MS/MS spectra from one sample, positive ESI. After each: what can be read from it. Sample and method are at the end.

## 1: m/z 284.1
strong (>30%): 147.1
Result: Reads as siloxane background ion. This scan alone may not settle the call. RT = 25.7 min Energy setting: 35.

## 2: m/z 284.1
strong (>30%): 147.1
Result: Reads as siloxane background ion. This scan alone may not settle the call. RT = 25.8 min Energy setting: 35.

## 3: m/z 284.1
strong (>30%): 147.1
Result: Reads as siloxane background ion. This scan alone may not settle the call. RT = 25.8 min Energy setting: 35.

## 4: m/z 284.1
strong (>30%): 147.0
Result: Reads as siloxane background ion. This scan alone may not settle the call. RT = 25.8 min Energy setting: 35.

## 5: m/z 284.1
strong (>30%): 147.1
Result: Reads as siloxane background ion. This scan alone may not settle the call. RT = 25.9 min Energy setting: 35.

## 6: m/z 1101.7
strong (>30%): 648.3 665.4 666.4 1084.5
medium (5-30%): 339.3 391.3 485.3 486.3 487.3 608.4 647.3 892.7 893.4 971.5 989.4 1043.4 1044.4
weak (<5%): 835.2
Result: [M+H]+ of C60H92N8O11; a weak lead is Aureobasidin A, CCC(C)C1NC(=O)C2CCCN2C(=O)C(Cc2ccccc2)N(C)C(=O)C(Cc2ccccc2)NC(=O)C(C(C)C)N(C)C(=O)C(C(C)CC)OC(=O)C(C(C)(C)O)N(C)C(=O)C(CC(C)C)NC(=O)C(C(C)C)N(C)C1=O or something close to it. RT = 25.9 min Energy setting: 35.
Structure candidates for C60H92N8O11 [M+H]+, most likely first: 56% Aureobasidin A, CCC(C)C1NC(=O)C2CCCN2C(=O)C(Cc2ccccc2)N(C)C(=O)C(Cc2ccccc2)NC(=O)C(C(C)C)N(C)C(=O)C(C(C)CC)OC(=O)C(C(C)(C)O)N(C)C(=O)C(CC(C)C)NC(=O)C(C(C)C)N(C)C1=O | 44% other

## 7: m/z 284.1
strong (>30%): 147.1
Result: Reads as siloxane background ion. This scan alone may not settle the call. RT = 25.9 min Energy setting: 35.

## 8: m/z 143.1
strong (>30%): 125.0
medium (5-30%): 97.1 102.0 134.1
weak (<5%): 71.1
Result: Tentative composition C7H15N2O+. This scan alone may not settle the call. The spectrum may be mixed. RT = 26.0 min Energy setting: 35.

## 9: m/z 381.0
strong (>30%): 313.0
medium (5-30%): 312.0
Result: Reads as inorganic or metal-containing ion. This scan alone may not settle the call. RT = 26.1 min Energy setting: 35.

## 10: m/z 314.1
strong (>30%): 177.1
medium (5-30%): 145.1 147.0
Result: Likely feruloyltyramine, COc1cc(C=CC(=O)NCCc2ccc(O)cc2)ccc1O or a close isomer (C18H19NO4, [M+H]+). This scan alone may not settle the call. RT = 26.1 min Energy setting: 35.
Structure candidates for C18H19NO4 [M+H]+, most likely first: 16% feruloyltyramine, COc1cc(C=CC(=O)NCCc2ccc(O)cc2)ccc1O | 4% COc1ccc(C=CC(=O)NCCc2ccc(O)cc2)cc1O | 80% other

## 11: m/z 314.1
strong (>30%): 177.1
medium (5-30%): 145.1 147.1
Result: Tentative composition C18H20NO4+. This scan alone may not settle the call. RT = 26.1 min Energy setting: 35.

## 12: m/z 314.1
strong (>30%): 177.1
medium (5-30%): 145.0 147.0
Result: Tentative composition C18H20NO4+. This scan alone may not settle the call. RT = 26.2 min Energy setting: 35.

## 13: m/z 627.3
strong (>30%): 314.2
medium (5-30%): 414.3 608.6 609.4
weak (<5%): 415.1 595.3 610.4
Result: [2M+H]+ of C18H19NO4; a weak lead is feruloyltyramine, COc1cc(C=CC(=O)NCCc2ccc(O)cc2)ccc1O or something close to it. This ion alone may not settle the call. RT = 26.2 min Energy setting: 35.

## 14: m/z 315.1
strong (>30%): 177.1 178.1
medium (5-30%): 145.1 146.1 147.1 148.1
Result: Tentative composition C18H20NO4+. What was isolated is the M+1 isotope of that ion. RT = 26.2 min Energy setting: 35.

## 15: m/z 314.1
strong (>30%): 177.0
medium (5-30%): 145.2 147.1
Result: Tentative composition C18H20NO4+. This scan alone may not settle the call. RT = 26.2 min Energy setting: 35.

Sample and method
The study covers: Solanum lycopersicum, Solanum peruvianum, Solanum pennellii, Solanum galapagense
Acquired on: LTQ-FT (Thermo Fisher Scientific)
This injection: cultivar: LA1589; organism: Solanum pimpinellifolium; tissue: fruit
Data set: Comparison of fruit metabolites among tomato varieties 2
